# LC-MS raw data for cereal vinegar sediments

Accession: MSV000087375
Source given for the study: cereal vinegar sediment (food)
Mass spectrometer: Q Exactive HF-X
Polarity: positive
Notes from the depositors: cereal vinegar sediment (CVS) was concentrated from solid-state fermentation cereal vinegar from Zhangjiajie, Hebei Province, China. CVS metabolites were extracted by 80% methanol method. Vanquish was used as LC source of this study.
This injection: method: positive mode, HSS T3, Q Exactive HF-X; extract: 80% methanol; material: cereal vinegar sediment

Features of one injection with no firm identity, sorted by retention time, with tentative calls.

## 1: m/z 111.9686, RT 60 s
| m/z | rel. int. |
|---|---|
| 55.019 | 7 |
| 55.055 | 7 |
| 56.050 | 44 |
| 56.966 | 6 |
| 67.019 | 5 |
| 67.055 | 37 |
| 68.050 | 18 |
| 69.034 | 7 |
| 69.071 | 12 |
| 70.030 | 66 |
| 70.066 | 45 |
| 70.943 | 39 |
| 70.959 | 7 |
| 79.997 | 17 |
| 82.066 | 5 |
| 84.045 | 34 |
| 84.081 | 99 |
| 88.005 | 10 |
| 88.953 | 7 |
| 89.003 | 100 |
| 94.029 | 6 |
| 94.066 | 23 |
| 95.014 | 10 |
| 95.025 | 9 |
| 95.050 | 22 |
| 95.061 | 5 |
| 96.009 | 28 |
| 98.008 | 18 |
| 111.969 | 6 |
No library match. No confident formula.

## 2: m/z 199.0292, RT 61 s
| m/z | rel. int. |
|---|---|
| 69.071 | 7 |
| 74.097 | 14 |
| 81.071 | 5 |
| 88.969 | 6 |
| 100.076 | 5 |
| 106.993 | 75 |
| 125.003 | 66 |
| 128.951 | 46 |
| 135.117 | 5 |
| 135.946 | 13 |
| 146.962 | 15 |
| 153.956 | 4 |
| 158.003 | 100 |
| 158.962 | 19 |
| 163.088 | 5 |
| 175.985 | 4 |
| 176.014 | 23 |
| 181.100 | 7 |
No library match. No confident formula.

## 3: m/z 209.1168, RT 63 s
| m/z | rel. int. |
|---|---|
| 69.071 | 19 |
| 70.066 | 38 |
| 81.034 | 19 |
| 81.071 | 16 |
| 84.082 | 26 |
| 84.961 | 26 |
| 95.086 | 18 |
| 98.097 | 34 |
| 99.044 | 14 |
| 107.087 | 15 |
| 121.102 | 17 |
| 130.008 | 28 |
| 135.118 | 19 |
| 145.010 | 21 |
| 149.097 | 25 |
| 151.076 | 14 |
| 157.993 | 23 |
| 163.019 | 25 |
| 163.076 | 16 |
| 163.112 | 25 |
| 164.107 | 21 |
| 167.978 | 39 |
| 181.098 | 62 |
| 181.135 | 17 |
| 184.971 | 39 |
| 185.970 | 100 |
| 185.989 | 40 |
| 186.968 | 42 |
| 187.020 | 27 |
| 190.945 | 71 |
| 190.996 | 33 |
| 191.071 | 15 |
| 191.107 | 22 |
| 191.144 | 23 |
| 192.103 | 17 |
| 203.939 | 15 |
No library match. No confident formula. Mass differences fit H2O to 191.107, CH2O2 to 163.112, C2H4O2 to 149.097, C2H2O3 to 135.118. Fragments with one fitting formula: 164.107 C10H14NO+, 163.112 C11H15O+, 149.097 C10H13O+, 135.118 C10H15+, 121.102 C9H13+, 99.044 C5H7O2+, 98.097 C6H12N+, 84.082 C5H10N+, 81.034 C5H5O+.

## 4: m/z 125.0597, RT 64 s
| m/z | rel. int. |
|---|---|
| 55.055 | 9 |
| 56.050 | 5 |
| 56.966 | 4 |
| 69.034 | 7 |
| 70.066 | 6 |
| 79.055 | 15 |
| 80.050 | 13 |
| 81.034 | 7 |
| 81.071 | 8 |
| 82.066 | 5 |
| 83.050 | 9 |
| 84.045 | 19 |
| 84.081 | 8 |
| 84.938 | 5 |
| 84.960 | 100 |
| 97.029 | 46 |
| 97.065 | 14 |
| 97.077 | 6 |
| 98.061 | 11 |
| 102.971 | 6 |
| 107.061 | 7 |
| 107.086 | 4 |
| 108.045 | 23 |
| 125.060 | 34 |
Tentative composition C7H9O2+. This spectrum alone may not be enough to confirm it.

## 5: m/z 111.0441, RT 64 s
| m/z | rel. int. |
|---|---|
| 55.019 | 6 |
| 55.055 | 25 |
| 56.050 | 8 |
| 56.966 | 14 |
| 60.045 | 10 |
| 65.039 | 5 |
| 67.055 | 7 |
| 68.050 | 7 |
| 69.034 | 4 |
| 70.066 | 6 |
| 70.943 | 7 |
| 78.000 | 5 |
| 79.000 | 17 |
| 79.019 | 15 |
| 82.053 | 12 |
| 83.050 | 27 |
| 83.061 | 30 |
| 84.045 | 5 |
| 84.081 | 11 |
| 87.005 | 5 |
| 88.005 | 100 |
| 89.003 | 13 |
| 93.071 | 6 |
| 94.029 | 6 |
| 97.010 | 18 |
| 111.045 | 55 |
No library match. No confident formula. Mass differences fit CO to 83.050, CH4O to 79.019. Fragments with one fitting formula: 83.050 C5H7O+, 79.019 C5H3O+, 67.055 C5H7+.

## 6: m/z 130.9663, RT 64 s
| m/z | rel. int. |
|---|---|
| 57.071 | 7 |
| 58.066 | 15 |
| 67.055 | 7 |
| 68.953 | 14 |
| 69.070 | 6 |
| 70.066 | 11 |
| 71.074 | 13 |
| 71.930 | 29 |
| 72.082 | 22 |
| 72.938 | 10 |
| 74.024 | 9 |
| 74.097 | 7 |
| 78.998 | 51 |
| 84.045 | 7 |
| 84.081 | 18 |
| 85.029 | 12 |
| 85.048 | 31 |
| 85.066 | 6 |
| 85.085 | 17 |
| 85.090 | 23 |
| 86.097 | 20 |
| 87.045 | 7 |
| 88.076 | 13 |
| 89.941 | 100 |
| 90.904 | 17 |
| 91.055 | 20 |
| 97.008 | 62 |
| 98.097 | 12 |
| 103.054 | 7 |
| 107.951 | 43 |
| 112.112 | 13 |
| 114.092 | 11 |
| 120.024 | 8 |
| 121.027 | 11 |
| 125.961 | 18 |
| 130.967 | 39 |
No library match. No confident formula.

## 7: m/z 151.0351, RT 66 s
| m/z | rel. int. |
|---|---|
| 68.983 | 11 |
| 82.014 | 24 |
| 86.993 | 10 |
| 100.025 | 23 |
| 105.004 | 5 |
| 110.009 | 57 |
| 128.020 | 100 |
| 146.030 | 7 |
Reads as magnesium adduct ion (MgC5H7N2O2+).

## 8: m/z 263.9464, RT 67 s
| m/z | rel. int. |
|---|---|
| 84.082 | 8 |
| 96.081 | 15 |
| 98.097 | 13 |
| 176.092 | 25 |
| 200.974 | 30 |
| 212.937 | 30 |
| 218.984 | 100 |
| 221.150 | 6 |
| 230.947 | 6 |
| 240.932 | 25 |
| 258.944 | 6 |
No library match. No confident formula.

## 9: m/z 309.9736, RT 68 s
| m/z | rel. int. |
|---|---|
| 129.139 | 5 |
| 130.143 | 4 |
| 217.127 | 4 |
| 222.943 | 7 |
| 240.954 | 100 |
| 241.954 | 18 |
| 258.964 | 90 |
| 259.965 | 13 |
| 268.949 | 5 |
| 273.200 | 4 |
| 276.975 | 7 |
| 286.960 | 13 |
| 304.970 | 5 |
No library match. No confident formula.

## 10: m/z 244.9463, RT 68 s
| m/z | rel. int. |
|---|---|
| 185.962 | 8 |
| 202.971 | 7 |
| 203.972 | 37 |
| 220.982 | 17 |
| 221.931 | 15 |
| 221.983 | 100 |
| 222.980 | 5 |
Likely inorganic or metal-containing ion.

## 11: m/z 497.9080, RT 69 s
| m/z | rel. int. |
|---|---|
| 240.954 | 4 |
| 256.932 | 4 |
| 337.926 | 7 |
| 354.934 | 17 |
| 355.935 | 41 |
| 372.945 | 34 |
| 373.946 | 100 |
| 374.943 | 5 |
Likely inorganic or metal-containing ion.

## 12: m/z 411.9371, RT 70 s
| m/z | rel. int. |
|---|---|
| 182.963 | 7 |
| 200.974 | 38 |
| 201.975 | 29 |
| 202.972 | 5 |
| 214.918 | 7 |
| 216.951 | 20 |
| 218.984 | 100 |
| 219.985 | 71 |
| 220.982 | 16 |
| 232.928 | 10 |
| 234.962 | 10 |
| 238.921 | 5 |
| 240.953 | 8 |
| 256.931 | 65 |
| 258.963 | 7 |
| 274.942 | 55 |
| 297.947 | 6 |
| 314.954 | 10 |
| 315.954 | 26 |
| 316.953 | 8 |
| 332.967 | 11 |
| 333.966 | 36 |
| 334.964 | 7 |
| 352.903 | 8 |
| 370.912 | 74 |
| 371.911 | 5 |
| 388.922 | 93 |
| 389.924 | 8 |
Likely inorganic or metal-containing ion.

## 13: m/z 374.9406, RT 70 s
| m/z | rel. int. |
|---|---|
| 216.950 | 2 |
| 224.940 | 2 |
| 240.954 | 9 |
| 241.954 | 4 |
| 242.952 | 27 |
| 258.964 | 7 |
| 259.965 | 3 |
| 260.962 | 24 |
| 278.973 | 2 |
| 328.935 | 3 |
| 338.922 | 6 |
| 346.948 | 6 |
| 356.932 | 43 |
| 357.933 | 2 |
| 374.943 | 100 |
Likely inorganic or metal-containing ion.

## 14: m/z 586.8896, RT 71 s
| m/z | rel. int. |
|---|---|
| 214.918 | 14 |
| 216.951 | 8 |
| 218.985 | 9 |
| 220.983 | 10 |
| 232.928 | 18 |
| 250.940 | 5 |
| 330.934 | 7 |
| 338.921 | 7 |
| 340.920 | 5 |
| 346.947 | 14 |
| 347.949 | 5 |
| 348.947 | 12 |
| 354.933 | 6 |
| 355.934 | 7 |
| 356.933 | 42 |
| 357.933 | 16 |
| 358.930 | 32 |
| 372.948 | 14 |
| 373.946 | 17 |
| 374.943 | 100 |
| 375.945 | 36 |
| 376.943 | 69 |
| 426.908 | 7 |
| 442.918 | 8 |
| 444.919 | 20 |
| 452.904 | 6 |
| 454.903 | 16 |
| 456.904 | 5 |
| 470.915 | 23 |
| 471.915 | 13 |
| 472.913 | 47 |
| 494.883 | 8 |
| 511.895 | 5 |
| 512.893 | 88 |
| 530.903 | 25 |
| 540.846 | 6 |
Likely inorganic or metal-containing ion.

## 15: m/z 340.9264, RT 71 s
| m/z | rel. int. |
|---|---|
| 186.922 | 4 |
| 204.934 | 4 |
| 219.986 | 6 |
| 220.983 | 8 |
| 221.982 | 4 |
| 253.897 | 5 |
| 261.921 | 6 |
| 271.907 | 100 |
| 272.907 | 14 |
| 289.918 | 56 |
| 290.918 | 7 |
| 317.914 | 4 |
Likely inorganic or metal-containing ion.

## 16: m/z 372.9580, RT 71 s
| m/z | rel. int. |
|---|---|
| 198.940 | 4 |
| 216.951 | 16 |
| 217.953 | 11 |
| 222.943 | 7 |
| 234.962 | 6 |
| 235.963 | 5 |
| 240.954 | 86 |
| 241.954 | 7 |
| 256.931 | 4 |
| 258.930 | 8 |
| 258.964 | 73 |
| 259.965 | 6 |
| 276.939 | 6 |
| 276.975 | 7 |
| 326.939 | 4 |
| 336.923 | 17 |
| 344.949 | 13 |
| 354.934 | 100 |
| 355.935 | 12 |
Likely inorganic or metal-containing ion.
